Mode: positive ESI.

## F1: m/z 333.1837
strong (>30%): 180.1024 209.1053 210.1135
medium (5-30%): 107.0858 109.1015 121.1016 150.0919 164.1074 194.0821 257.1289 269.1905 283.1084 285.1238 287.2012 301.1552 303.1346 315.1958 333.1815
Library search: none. No formula scored well. Small ions: 121.1016 C9H13+, 109.1015 C8H13+, 107.0858 C8H11+. Elutes at 185 s.

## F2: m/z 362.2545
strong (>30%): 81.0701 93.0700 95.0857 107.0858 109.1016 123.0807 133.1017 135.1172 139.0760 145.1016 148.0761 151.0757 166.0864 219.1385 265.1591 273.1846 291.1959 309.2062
The ion is C18H36NO6+. This scan alone may not settle the call. (p = 0.95). Elutes at 186 s.
Peaks: 81.0701 C6H9+; 93.0700 C7H9+; 95.0857 C7H11+; 107.0858 C8H11+; 109.1016 C8H13+; 123.0807 C8H11O+; 133.1017 C10H13+; 135.1172 C10H15+; 139.0760 C8H11O2+; 145.1016 C11H13+; 151.0757 C9H11O2+; 166.0864 C9H12NO2+; 273.1846 C18H25O2+; 291.1959 C18H27O3+; 309.2062 C18H29O4+

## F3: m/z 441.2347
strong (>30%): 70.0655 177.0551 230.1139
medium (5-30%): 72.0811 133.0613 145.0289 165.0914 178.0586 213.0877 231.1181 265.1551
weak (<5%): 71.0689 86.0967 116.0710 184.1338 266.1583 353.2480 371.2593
Likely formula C20H32N4O7 ([M+H]+, ion C20H33N4O7+). (p = 0.81). Elutes at 187 s.
Peaks: 70.0655 C4H8N+; 72.0811 C4H10N+; 133.0613 C4H9N2O3+; 145.0289 C9H5O2+; 165.0914 C10H13O2+; 177.0551 C10H9O3+; 213.0877 C9H13N2O4+; 230.1139 C9H16N3O4+; 265.1551 C14H21N2O3+

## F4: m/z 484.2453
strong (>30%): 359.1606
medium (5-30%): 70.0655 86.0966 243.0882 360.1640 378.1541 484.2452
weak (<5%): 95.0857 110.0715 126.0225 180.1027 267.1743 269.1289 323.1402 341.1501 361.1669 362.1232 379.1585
Tentative composition C26H34N3O6+. (p = 0.66). Elutes at 187 s.
Peaks: 70.0655 C4H8N+; 86.0966 C5H12N+; 267.1743 C19H23O+; 359.1606 C19H23N2O5+; 484.2452 C26H34N3O6+ (precursor)

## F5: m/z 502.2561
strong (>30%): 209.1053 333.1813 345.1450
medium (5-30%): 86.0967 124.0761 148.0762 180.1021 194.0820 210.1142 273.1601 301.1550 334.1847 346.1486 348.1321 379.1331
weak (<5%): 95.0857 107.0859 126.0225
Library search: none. No formula scored well. Small ions: 124.0761 C7H10NO+, 86.0967 C5H12N+. Elutes at 188 s.

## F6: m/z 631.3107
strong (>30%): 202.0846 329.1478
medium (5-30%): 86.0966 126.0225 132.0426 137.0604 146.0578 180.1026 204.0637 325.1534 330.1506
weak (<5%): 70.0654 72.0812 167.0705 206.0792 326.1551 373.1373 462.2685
Tentative composition C33H44N4NaO7+. (p = 0.51). Elutes at 212 s.
Peaks: 86.0966 C5H12N+; 132.0426 C6H7NNaO+; 137.0604 C8H9O2+; 146.0578 C7H9NNaO+; 180.1026 C10H14NO2+; 202.0846 C10H13NNaO2+; 204.0637 C9H11NNaO3+; 206.0792 C9H13NNaO3+; 325.1534 C17H22N2NaO3+; 373.1373 C17H22N2NaO6+
Chance of each structure for C33H44N4O7 [M+Na]+: 0.25 CCC1=C(C)C(Cc2[nH]c(Cc3[nH]c(CC4NC(=O)C(C)=C4CCO)c(C)c3CCC(=O)O)c(CCC(=O)O)c2C)NC1=O; 0.75 none of these

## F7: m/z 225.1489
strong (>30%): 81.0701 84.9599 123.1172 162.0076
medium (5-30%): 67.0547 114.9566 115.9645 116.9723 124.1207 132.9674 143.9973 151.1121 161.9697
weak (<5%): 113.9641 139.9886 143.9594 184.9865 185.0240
The ion is C13H21O3+. This ion alone may not settle the call. Some main peaks are unassigned, so the spectrum may be mixed. Elutes at 218 s.

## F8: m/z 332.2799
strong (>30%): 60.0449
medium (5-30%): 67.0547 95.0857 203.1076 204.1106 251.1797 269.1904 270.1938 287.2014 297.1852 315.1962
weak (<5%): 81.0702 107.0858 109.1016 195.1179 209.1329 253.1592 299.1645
Likely formula C18H37NO4 ([M+H]+, ion C18H38NO4+). (p = 0.87). Elutes at 235 s.
Peaks: 60.0449 C2H6NO+; 67.0547 C5H7+; 81.0702 C6H9+; 95.0857 C7H11+; 109.1016 C8H13+

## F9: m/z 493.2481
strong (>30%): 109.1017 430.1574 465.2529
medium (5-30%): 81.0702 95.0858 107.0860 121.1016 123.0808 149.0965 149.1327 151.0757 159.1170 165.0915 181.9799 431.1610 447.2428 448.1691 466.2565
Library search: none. Ranked ion formulas (unconfirmed): C32H33N2O3+, score 0.08. Losses from the precursor: CO to 465.2529, CH2O2 to 447.2428. Small ions: 159.1170 C12H15+, 149.1327 C11H17+, 149.0965 C10H13O+, 123.0808 C8H11O+, 121.1016 C9H13+, 109.1017 C8H13+, 107.0860 C8H11+, 95.0858 C7H11+, 81.0702 C6H9+. Elutes at 236 s.

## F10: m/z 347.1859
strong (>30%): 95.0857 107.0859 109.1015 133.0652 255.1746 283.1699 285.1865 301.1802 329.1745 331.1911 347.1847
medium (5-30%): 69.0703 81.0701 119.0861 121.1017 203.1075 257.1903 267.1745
The ion is C20H27O5+. This scan alone may not settle the call. (p = 0.96). Elutes at 237 s.
Peaks: 69.0703 C5H9+; 81.0701 C6H9+; 95.0857 C7H11+; 107.0859 C8H11+; 109.1015 C8H13+; 119.0861 C9H11+; 121.1017 C9H13+; 133.0652 C9H9O+; 203.1075 C13H15O2+; 255.1746 C18H23O+; 257.1903 C18H25O+; 267.1745 C19H23O+; 283.1699 C19H23O2+; 285.1865 C19H25O2+; 301.1802 C19H25O3+; 329.1745 C20H25O4+; 347.1847 C20H27O5+ (precursor)

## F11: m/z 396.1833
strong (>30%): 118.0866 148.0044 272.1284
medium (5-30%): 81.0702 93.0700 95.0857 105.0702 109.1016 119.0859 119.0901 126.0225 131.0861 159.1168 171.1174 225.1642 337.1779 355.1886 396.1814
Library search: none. No formula scored well. Small ions: 171.1174 C13H15+, 159.1168 C12H15+, 131.0861 C10H11+, 119.0859 C9H11+, 118.0866 C5H12NO2+, 109.1016 C8H13+, 105.0702 C8H9+, 95.0857 C7H11+, 93.0700 C7H9+, 81.0702 C6H9+. Elutes at 238 s.

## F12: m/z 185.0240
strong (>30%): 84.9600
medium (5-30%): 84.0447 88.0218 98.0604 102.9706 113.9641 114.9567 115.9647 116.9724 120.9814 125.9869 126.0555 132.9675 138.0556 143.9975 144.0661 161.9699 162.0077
Probably not a sample metabolite as such: calcium adduct ion, CaC5H9N2O3+. (p = 0.68). Elutes at 250 s.

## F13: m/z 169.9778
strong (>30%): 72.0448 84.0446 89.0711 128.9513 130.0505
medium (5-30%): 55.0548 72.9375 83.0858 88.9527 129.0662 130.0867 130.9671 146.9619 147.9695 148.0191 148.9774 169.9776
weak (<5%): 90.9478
Reads as inorganic or metal-containing ion. (p = 0.80). Elutes at 258 s.

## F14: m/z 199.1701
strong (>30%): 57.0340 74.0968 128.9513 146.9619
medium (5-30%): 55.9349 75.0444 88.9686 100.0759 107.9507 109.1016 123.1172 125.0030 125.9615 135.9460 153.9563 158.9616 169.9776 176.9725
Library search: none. No formula scored well. Small ions: 123.1172 C9H15+, 109.1016 C8H13+, 75.0444 C3H7O2+, 57.0340 C3H5O+. Elutes at 258 s.

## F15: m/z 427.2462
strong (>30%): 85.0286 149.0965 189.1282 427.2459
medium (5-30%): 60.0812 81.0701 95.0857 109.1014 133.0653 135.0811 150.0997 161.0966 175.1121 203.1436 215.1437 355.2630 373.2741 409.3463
Likely formula C24H36O5 ([M+Na]+, ion C24H36NaO5+). Class: Steroids and steroid derivatives. This ion alone may not settle the call. (p = 0.78). Elutes at 268 s.
Peaks: 81.0701 C6H9+; 85.0286 C4H5O2+; 95.0857 C7H11+; 109.1014 C8H13+; 133.0653 C9H9O+; 135.0811 C9H11O+; 149.0965 C10H13O+; 161.0966 C11H13O+; 175.1121 C12H15O+; 189.1282 C13H17O+; 203.1436 C14H19O+; 215.1437 C15H19O+; 427.2459 C24H36NaO5+ (precursor)

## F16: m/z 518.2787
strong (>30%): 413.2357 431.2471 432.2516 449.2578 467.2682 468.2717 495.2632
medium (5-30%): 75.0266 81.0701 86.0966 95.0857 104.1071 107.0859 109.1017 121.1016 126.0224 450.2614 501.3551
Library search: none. Ranked ion formulas (unconfirmed): C25H44NO8S+, score 0.48. Small ions: 121.1016 C9H13+, 109.1017 C8H13+, 107.0859 C8H11+, 104.1071 C5H14NO+, 95.0857 C7H11+, 86.0966 C5H12N+, 81.0701 C6H9+. Elutes at 270 s.

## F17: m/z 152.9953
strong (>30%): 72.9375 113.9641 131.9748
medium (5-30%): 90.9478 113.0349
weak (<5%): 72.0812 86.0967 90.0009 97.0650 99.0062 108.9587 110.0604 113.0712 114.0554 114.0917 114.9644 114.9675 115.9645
Reads as inorganic or metal-containing ion. (p = 0.80). Elutes at 271 s.

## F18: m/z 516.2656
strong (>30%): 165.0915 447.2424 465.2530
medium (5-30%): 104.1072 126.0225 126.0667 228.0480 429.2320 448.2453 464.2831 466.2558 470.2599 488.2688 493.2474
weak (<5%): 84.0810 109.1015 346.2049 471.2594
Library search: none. Ranked ion formulas (unconfirmed): C25H42NO8S+, score 0.25. Losses from the precursor: CH2O2 to 470.2599. Small ions: 126.0667 C5H8N3O+, 104.1072 C5H14NO+. Elutes at 284 s.

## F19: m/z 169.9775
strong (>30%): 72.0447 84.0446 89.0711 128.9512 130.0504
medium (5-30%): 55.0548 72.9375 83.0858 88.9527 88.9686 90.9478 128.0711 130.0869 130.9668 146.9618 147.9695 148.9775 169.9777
Reads as inorganic or metal-containing ion. (p = 0.80). Elutes at 285 s.

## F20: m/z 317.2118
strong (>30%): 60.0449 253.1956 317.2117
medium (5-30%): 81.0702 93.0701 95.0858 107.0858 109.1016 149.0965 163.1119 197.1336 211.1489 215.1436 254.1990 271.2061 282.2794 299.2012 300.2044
Likely formula C20H28O3 ([M+H]+, ion C20H29O3+). (p = 0.82). Elutes at 301 s.
Peaks: 81.0702 C6H9+; 93.0701 C7H9+; 95.0858 C7H11+; 107.0858 C8H11+; 109.1016 C8H13+; 149.0965 C10H13O+; 163.1119 C11H15O+; 197.1336 C15H17+; 211.1489 C16H19+; 215.1436 C15H19O+; 253.1956 C19H25+; 271.2061 C19H27O+; 299.2012 C20H27O2+; 317.2117 C20H29O3+ (precursor)
Chance of each structure: 0.08 CC(C)c1ccc2c(c1)C(O)CC1C(C)(C(=O)O)CCCC21C as [M+H]+; 0.05 C=C1C(=O)C23CCC4C(C)(C(=O)O)CCCC4(C)C2CCC1C3 as [M+H]+; 0.05 CC(C)C1(O)C=C2C(=O)CC3C(C)(C(=O)O)CCCC3(C)C2CC1 as [M+H-H2O]+; 0.04 CC(C)C1=CCC2C(=CCC3C(C)(C(=O)O)CCCC23C)C1=O as [M+H]+; 0.03 4beta-Carboxy-19-nortotarol, CC(C)c1c(O)ccc2c1CCC1C(C)(C(=O)O)CCCC21C as [M+H]+; 0.75 none of these

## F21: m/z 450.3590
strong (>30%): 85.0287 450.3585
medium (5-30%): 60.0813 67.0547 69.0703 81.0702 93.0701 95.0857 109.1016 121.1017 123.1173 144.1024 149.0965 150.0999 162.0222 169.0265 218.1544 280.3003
Likely formula C27H48NO4 ([M]+, ion C27H48NO4+). Class: Fatty Acyls. (p = 0.77). Elutes at 320 s.
Peaks: 60.0813 C3H10N+; 67.0547 C5H7+; 69.0703 C5H9+; 81.0702 C6H9+; 85.0287 C4H5O2+; 93.0701 C7H9+; 95.0857 C7H11+; 109.1016 C8H13+; 121.1017 C9H13+; 123.1173 C9H15+; 144.1024 C7H14NO2+; 149.0965 C10H13O+; 218.1544 C14H20NO+; 280.3003 C19H38N+; 450.3585 C27H48NO4+ (precursor)

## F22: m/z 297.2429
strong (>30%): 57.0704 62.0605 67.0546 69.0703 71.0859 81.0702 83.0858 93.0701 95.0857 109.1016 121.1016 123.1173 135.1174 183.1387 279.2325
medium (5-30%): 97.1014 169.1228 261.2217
The ion is C18H33O3+. (p = 1.00). Elutes at 321 s.
Peaks: 57.0704 C4H9+; 67.0546 C5H7+; 69.0703 C5H9+; 71.0859 C5H11+; 81.0702 C6H9+; 83.0858 C6H11+; 93.0701 C7H9+; 95.0857 C7H11+; 97.1014 C7H13+; 109.1016 C8H13+; 121.1016 C9H13+; 123.1173 C9H15+; 135.1174 C10H15+; 169.1228 C10H17O2+; 183.1387 C11H19O2+; 261.2217 C18H29O+; 279.2325 C18H31O2+

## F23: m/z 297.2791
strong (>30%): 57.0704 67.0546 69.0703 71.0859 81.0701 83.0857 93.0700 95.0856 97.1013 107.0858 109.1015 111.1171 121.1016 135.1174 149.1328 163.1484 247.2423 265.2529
Tentatively the lipid FA 18:1 methyl ester (C19H36O2, [M+H]+). (p = 0.64). Elutes at 342 s.
Peaks: 57.0704 C4H9+; 67.0546 C5H7+; 69.0703 C5H9+; 71.0859 C5H11+; 81.0701 C6H9+; 83.0857 C6H11+; 93.0700 C7H9+; 95.0856 C7H11+; 97.1013 C7H13+; 107.0858 C8H11+; 109.1015 C8H13+; 111.1171 C8H15+; 121.1016 C9H13+; 135.1174 C10H15+; 149.1328 C11H17+; 163.1484 C12H19+; 247.2423 C18H31+; 265.2529 C18H33O+

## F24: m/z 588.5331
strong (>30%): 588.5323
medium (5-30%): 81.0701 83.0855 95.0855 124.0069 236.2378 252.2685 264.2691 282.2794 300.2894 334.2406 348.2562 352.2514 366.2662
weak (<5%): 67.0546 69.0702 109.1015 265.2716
Tentatively the lipid Cer 36:1;O2 (C36H71NO3, [M+Na]+). (p = 0.59). Elutes at 399 s.
Peaks: 67.0546 C5H7+; 69.0702 C5H9+; 81.0701 C6H9+; 83.0855 C6H11+; 95.0855 C7H11+; 109.1015 C8H13+; 236.2378 C16H30N+; 252.2685 C17H34N+; 264.2691 C18H34N+; 282.2794 C18H36NO+; 300.2894 C18H38NO2+; 588.5323 C36H71NNaO3+ (precursor)

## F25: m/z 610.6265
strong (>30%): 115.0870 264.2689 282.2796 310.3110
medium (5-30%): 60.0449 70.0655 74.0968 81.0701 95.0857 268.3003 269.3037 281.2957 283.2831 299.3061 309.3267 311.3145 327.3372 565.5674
Tentative composition C38H80N3O2+. This ion alone may not settle the call. (p = 0.84). Elutes at 403 s.
Peaks: 60.0449 C2H6NO+; 70.0655 C4H8N+; 74.0968 C4H12N+; 81.0701 C6H9+; 95.0857 C7H11+; 115.0870 C5H11N2O+; 264.2689 C18H34N+; 268.3003 C18H38N+; 281.2957 C18H37N2+; 282.2796 C18H36NO+; 299.3061 C18H39N2O+; 309.3267 C20H41N2+; 310.3110 C20H40NO+; 327.3372 C20H43N2O+; 565.5674 C36H73N2O2+

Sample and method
Source: Mus musculus
Mass spectrometer: Q-Exactive
Material: feces
Project: assorted dataset
